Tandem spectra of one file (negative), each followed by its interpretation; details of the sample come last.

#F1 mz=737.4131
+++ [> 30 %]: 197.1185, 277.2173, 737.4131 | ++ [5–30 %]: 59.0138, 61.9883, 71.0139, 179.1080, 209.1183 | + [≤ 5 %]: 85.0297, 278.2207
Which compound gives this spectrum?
Best ion formula, uncertain: C39H61O13-. Confidence 0.81. Energy setting: 27.5.
Fragment ions: 737.4131 C39H61O13- precursor; 277.2173 C18H29O2-; 209.1183 C12H17O3-; 197.1185 C11H17O3-; 179.1080 C11H15O2-; 85.0297 C4H5O2-; 71.0139 C3H3O2-; 59.0138 C2H3O2-

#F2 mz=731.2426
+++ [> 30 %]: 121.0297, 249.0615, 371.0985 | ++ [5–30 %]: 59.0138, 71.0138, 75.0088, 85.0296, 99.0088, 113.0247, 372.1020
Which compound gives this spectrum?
Low-mass fragments fit 113.0247 C5H5O3-, 99.0088 C4H3O3-, 85.0296 C4H5O2-, 75.0088 C2H3O3-, 71.0138 C3H3O2-, 59.0138 C2H3O2-. Often a marker: 113.0247 (hexuronic acid or hexose fragment); isomers are possible. Energy setting: 27.5.

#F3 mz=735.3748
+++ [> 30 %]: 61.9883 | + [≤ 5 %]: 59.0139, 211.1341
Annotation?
Tentative formulas, best first: C43H51N4O7- (score 0.14, explains 93%). Energy setting: 27.5.

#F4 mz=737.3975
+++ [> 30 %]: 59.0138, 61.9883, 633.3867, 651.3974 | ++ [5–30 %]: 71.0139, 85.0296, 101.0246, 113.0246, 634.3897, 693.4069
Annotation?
Ion formula C35H61O16-; adduct and structure open. Confidence 0.91. Energy setting: 27.5.
Fragment ions: 693.4069 C34H61O14- (loss of CO2); 651.3974 C32H59O13- (loss of C3H2O3); 633.3867 C32H57O12-; 113.0246 C5H5O3-; 101.0246 C4H5O3-; 85.0296 C4H5O2-; 71.0139 C3H3O2-; 59.0138 C2H3O2-

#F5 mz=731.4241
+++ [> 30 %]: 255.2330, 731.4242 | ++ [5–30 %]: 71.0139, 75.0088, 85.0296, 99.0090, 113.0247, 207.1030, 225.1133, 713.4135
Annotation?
Low-mass fragments fit 113.0247 C5H5O3-, 99.0090 C4H3O3-, 85.0296 C4H5O2-, 75.0088 C2H3O3-, 71.0139 C3H3O2-. Often a marker: 113.0247 (hexuronic acid or hexose fragment); isomers are possible. Tentative formulas, best first: C47H56FN2O4- (score 0.41, explains 93%); C38H59N4O10- (score 0.11, explains 93%). Energy setting: 27.5.

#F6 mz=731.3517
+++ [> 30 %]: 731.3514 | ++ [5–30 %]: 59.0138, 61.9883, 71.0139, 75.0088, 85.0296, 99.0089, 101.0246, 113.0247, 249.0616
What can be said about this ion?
Ion formula C35H55O16-; adduct and structure open. Confidence 0.98. Energy setting: 27.5.
Fragment ions: 731.3514 C35H55O16- precursor; 249.0616 C9H13O8-; 113.0247 C5H5O3-; 101.0246 C4H5O3-; 99.0089 C4H3O3-; 85.0296 C4H5O2-; 75.0088 C2H3O3-; 71.0139 C3H3O2-; 59.0138 C2H3O2-

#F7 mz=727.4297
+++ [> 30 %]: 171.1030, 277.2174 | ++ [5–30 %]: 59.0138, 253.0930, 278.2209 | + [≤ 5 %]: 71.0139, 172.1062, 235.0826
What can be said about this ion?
Low-mass fragments fit 171.1030 C9H15O3-, 59.0138 C2H3O2-. Tentative formulas, best first: C37H64N2O10P- (score 0.23, explains 95%). Energy setting: 27.5.

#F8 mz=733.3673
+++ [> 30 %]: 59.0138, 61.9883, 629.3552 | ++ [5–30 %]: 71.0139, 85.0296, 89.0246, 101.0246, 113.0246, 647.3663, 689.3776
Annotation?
Best ion formula, uncertain: C35H57O16-. Confidence 0.84. Energy setting: 27.5.
Fragment ions: 689.3776 C34H57O14- (loss of CO2); 647.3663 C32H55O13- (loss of C3H2O3); 629.3552 C32H53O12-; 113.0246 C5H5O3-; 101.0246 C4H5O3-; 89.0246 C3H5O3-; 85.0296 C4H5O2-; 71.0139 C3H3O2-; 59.0138 C2H3O2-

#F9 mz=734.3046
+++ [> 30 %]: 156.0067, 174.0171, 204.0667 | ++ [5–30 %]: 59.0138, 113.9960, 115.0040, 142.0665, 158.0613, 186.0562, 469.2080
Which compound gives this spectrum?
Low-mass fragments fit 142.0665 C10H8N-, 115.0040 C4H3O4-, 59.0138 C2H3O2-. Energy setting: 27.5.

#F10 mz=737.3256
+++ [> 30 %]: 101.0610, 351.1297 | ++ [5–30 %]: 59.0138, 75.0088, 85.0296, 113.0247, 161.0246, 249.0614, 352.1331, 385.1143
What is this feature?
Low-mass fragments fit 113.0247 C5H5O3-, 101.0610 C5H9O2-, 85.0296 C4H5O2-, 75.0088 C2H3O3-, 59.0138 C2H3O2-. Energy setting: 27.5.

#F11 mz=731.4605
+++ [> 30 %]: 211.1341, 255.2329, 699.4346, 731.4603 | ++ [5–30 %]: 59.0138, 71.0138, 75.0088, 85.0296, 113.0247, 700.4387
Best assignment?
Mass differences fit CH4O to 699.4346. Low-mass fragments fit 113.0247 C5H5O3-, 85.0296 C4H5O2-, 75.0088 C2H3O3-, 71.0138 C3H3O2-, 59.0138 C2H3O2-. Often a marker: 113.0247 (hexuronic acid or hexose fragment); isomers are possible. Energy setting: 27.5.

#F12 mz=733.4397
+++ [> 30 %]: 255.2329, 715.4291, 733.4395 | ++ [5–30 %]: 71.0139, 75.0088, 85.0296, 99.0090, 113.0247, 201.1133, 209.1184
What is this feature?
C37H65O14-; most likely C37H66O14 as [M-H]-. No structure assigned. Confidence 0.76. Energy setting: 27.5.
Fragment ions: 733.4395 C37H65O14- precursor; 715.4291 C37H63O13- (loss of H2O); 255.2329 C16H31O2-; 209.1184 C12H17O3-; 201.1133 C10H17O4-; 113.0247 C5H5O3-; 99.0090 C4H3O3-; 85.0296 C4H5O2-; 75.0088 C2H3O3-; 71.0139 C3H3O2-

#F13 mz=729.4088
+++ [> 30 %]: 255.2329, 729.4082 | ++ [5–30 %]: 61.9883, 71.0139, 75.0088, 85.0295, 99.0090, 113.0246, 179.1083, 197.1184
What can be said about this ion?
Best ion formula, uncertain: C37H61O14-. Confidence 0.81. Energy setting: 27.5.
Fragment ions: 729.4082 C37H61O14- precursor; 255.2329 C16H31O2-; 197.1184 C11H17O3-; 179.1083 C11H15O2-; 113.0246 C5H5O3-; 99.0090 C4H3O3-; 85.0295 C4H5O2-; 75.0088 C2H3O3-; 71.0139 C3H3O2-

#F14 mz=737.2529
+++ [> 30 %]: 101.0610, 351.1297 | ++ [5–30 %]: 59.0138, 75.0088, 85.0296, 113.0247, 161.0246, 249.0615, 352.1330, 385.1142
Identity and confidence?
Low-mass fragments fit 113.0247 C5H5O3-, 101.0610 C5H9O2-, 85.0296 C4H5O2-, 75.0088 C2H3O3-, 59.0138 C2H3O2-. Tentative formulas, best first: C30H46N2O17P- (score 0.08, explains 100%). Energy setting: 27.5.

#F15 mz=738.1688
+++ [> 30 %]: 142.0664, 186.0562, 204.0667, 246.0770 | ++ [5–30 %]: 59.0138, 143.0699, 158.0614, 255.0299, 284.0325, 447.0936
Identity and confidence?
Low-mass fragments fit 142.0664 C10H8N-, 59.0138 C2H3O2-. Energy setting: 27.5.

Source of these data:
Study organism: Ziziphus jujuba
Instrument: Q Exactive
Data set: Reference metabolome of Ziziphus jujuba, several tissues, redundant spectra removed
